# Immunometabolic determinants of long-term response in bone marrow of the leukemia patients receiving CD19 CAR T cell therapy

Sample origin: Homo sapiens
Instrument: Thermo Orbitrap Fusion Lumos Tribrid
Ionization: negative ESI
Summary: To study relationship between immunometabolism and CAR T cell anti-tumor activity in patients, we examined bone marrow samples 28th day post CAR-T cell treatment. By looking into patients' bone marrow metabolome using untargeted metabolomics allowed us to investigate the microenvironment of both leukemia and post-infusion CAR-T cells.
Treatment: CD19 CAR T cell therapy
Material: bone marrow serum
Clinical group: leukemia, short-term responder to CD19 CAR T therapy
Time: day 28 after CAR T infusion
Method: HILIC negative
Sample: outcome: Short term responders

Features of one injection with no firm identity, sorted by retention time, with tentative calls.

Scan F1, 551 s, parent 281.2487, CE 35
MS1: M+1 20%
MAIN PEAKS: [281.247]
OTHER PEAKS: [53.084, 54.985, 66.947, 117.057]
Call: Ion formula probably C18H33O2-.

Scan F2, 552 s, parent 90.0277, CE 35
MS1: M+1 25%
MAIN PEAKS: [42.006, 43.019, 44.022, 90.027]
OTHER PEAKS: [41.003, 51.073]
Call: Ion formula C3H5O3-; adduct and structure open. The selected precursor is its M+1 isotope peak.

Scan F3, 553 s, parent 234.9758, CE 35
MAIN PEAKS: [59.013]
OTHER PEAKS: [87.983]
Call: Formula candidates: C6H4ClN2O6- (score 0.10, explains 67%). By mass alone: 59.013 C2H3O2-.

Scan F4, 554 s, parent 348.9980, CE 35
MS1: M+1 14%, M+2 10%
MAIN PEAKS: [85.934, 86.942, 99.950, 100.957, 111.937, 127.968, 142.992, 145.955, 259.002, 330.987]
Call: Likely inorganic or metal-containing ion.

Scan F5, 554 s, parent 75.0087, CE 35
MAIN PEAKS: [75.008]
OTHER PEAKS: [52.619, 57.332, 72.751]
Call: Ion formula C2H3O3-; adduct and structure open. Possibly formed in the source.

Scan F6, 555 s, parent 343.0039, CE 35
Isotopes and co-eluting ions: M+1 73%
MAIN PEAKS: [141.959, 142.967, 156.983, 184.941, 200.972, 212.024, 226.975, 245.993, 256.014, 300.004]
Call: Likely inorganic or metal-containing ion.

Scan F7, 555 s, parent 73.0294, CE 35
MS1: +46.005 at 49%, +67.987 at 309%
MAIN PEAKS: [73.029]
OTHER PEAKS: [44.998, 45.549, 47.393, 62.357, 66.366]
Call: Ion formula C3H5O2-; adduct and structure open. This scan alone may not settle the call.

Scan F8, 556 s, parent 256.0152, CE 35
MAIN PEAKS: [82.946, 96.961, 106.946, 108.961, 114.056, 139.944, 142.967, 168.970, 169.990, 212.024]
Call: Likely inorganic or metal-containing ion.

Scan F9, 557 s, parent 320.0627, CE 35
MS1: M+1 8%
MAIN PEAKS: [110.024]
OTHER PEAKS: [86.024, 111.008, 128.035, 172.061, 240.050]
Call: [M-H]- of C11H15NO10; a weak lead is O=C(O)CCC(NC(=O)C(O)(CC(=O)O)CC(=O)O)C(=O)O or something close to it.
Peaks: 240.050 C10H10NO6- (loss of CH4O4) | 128.035 C5H6NO3- | 111.008 C5H3O3- | 110.024 C5H4NO2- | 86.024 C3H4NO2-
Candidates for C11H15NO10 [M-H]-, with the chance of each: O=C(O)CCC(NC(=O)CC(O)(CC(=O)O)C(=O)O)C(=O)O 30% | O=C(O)CCC(NC(=O)C(O)(CC(=O)O)CC(=O)O)C(=O)O 30% | none of these 40%

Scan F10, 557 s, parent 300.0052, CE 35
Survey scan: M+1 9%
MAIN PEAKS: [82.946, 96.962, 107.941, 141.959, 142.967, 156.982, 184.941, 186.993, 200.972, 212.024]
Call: Likely inorganic or metal-containing ion.

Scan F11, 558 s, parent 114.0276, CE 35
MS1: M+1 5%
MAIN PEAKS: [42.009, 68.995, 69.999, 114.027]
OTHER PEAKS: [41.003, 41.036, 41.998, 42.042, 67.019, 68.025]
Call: Unknown.

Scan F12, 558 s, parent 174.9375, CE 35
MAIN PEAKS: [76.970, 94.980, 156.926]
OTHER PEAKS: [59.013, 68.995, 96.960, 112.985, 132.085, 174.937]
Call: Likely inorganic or metal-containing ion.

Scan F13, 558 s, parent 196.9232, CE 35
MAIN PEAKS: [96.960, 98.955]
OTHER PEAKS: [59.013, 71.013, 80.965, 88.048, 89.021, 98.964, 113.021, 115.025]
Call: Likely inorganic or metal-containing ion. This scan alone may not settle the call.

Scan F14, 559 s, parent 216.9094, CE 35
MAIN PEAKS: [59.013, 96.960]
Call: Likely inorganic or metal-containing ion. This scan alone may not settle the call.

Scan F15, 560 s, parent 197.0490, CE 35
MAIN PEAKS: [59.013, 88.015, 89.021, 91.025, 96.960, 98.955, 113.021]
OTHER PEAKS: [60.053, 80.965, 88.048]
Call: Ion formula probably C6H13O5S-. Some main peaks are unassigned, so the spectrum may be mixed. The spectrum may be mixed.

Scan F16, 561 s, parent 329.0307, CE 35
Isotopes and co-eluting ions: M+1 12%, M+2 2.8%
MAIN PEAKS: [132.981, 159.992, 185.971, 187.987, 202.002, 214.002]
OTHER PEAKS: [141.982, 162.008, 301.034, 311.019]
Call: Formula candidates: C8H15N2O8P2- (score 0.11, explains 91%). Precursor loses H2O to 311.019, CO to 301.034.

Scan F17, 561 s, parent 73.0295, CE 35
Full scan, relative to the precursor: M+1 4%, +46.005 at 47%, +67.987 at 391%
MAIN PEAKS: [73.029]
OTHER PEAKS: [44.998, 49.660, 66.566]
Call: Ion formula C3H5O2-; adduct and structure open. This scan alone may not settle the call.

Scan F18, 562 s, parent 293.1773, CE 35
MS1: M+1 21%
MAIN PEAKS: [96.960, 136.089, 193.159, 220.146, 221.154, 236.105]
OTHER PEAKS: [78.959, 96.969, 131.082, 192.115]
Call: Unknown.

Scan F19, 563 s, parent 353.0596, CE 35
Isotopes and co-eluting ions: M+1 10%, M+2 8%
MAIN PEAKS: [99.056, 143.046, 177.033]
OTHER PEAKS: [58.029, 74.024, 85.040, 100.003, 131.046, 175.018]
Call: [M-H]- of C10H18N4O6S2; a weak lead is Cys-Gly disulfide, NC(CSSCC(N)C(=O)NCC(=O)O)C(=O)NCC(=O)O or something close to it.
Peaks: 177.033 C5H9N2O3S- | 175.018 C5H7N2O3S- | 143.046 C5H7N2O3- | 131.046 C4H7N2O3- | 99.056 C4H7N2O- | 74.024 C2H4NO2- | 58.029 C2H4NO-
Candidates for C10H18N4O6S2 [M-H]-, with the chance of each: Cys-Gly disulfide, NC(CSSCC(N)C(=O)NCC(=O)O)C(=O)NCC(=O)O 68% | none of these 32%

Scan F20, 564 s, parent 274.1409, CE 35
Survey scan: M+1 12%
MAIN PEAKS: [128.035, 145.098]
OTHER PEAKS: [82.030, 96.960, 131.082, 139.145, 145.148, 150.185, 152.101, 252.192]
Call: Ion formula probably C11H20N3O5-.
Peaks: 145.098 C6H13N2O2- | 131.082 C5H11N2O2- | 128.035 C5H6NO3- | 82.030 C4H4NO-

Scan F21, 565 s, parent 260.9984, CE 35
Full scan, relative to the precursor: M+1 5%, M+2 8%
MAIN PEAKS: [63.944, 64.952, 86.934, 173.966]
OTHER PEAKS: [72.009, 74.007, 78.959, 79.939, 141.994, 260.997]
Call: Likely Cystine, NC(CSSCC(N)C(=O)O)C(=O)O (C6H12N2O4S2, [M+Na-2H]-). Class: Carboxylic acids and derivatives. Another ion of the same compound would help confirm this.
Peaks: 260.997 precursor | 173.966 C3H5NNaO2S2- (loss of C3H5NO2) | 141.994 C3H5NNaO2S- | 86.934 NaS2- | 74.007 C2H4NS- | 64.952 HS2-

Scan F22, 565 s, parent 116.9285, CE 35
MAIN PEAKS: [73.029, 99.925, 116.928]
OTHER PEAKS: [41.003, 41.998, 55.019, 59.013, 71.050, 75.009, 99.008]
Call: No confident match or formula. The spectrum may be mixed.

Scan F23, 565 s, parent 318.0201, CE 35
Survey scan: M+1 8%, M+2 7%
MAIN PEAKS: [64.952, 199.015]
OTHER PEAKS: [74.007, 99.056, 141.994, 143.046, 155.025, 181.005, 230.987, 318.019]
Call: [M+Na-2H]- of C8H15N3O5S2; probably Cystinylglycine, NC(CSSCC(N)C(=O)NCC(=O)O)C(=O)O or a near isomer. Another ion of the same compound would help confirm this.
Peaks: 318.019 precursor | 230.987 C5H8N2NaO3S2- (loss of C3H5NO2) | 199.015 C5H8N2NaO3S- | 181.005 C5H6N2NaO2S- | 155.025 C4H8N2NaOS- | 143.046 C5H7N2O3- | 141.994 C3H5NNaO2S- | 99.056 C4H7N2O- | 74.007 C2H4NS- | 64.952 HS2-

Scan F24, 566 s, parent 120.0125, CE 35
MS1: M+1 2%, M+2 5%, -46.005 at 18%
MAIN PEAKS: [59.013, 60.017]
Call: Ion formula C3H6NO2S-; adduct and structure open. Some main peaks are unassigned, so the spectrum may be mixed.

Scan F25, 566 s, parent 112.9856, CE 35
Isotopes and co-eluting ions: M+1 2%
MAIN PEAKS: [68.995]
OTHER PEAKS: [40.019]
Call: Likely Trifluoroacetic acid, O=C(O)C(F)(F)F (C2HF3O2, [M-H]-).
Peaks: 68.995 CF3- (loss of CO2)
Candidates for C2HF3O2 [M-H]-, with the chance of each: Trifluoroacetic acid, O=C(O)C(F)(F)F 76% | none of these 24%

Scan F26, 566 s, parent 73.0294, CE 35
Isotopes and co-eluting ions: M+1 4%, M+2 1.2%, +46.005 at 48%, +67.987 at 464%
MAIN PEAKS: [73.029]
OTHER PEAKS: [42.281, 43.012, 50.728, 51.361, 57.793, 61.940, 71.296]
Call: Ion formula C3H5O2-; adduct and structure open. This scan alone may not settle the call.

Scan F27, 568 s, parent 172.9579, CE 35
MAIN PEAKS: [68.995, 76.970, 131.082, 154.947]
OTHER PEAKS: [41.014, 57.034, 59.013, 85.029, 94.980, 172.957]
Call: Precursor loses H2O to 154.947. The spectrum may be mixed.

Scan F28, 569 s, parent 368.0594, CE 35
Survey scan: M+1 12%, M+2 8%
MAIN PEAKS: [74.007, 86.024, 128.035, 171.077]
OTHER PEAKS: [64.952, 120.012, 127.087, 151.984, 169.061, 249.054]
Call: [M-H]- of C11H19N3O7S2; best candidate, uncertain: NC(CCC(=O)NC(CSSCC(N)C(=O)O)C(=O)O)C(=O)O.
Peaks: 249.054 C8H13N2O5S- | 171.077 C7H11N2O3- | 169.061 C7H9N2O3- | 128.035 C5H6NO3- | 127.087 C6H11N2O- | 120.012 C3H6NO2S- | 86.024 C3H4NO2- | 74.007 C2H4NS- | 64.952 HS2-
Candidates for C11H19N3O7S2 [M-H]-, with the chance of each: NC(CCC(=O)NC(CSSCC(N)C(=O)O)C(=O)O)C(=O)O 64% | gamma-glutamylcystine, NC(CCC(=O)C(SSCC(N)C(=O)O)C(N)C(=O)O)C(=O)O 5% | none of these 31%

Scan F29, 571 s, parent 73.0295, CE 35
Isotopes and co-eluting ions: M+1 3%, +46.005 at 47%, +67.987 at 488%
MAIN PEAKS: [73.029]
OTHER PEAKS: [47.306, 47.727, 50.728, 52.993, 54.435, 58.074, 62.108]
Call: Ion formula C3H5O2-; adduct and structure open. This scan alone may not settle the call.

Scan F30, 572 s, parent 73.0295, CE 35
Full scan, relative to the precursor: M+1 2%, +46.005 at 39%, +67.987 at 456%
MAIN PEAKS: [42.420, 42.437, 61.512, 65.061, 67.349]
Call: Ion formula C3H5O2-; adduct and structure open. This scan alone may not settle the call. Some main peaks are unassigned, so the spectrum may be mixed.

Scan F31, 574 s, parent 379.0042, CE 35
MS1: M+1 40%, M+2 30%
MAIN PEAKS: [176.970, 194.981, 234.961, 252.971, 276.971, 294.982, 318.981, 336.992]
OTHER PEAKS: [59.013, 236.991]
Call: Likely inorganic or metal-containing ion.

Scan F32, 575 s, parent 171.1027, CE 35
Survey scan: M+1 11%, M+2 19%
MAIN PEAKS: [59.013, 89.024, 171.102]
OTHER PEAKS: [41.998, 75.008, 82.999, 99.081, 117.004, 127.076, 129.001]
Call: [M-H]- of C9H16O3; best candidate, uncertain: 3-Hexenyl lactate, CCC=CCCOC(=O)C(C)O.
Peaks: 171.102 precursor | 127.076 C7H11O2- (loss of C2H4O) | 99.081 C6H11O- (loss of C3H4O2) | 89.024 C3H5O3- (loss of C6H10) | 75.008 C2H3O3- (loss of C7H12) | 59.013 C2H3O2-
Candidates for C9H16O3 [M-H]-, with the chance of each: 3-Hexenyl lactate, CCC=CCCOC(=O)C(C)O 65% | none of these 35%

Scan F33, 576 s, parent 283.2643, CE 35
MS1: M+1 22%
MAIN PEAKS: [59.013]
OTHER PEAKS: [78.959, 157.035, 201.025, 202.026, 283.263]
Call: Ion C18H35O2-, likely [M-H]- of C18H36O2; structure open.
Peaks: 283.263 precursor | 59.013 C2H3O2-
Candidates for C18H36O2 [M-H]-, with the chance of each: stearic acid, CCCCCCCCCCCCCCCCCC(=O)O 21% | Palmityl acetate, CCCCCCCCCCCCCCCCOC(C)=O 7% | none of these 72%

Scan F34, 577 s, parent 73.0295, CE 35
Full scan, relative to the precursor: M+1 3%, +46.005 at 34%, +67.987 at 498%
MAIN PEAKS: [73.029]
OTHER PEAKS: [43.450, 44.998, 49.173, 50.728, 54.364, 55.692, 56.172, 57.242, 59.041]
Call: Ion formula C3H5O2-; adduct and structure open. This scan alone may not settle the call.
